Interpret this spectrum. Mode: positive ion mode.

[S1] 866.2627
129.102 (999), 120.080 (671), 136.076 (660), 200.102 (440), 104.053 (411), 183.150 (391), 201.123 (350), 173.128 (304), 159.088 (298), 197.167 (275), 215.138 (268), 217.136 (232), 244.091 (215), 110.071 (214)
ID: Unknown. Eluted at 456 s.

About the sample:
Species: Homo sapiens
Instrument: maXis
This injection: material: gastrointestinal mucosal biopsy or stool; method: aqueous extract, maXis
Project: Human dataset
Keywords: Human, Gastrointestinal tract
Repository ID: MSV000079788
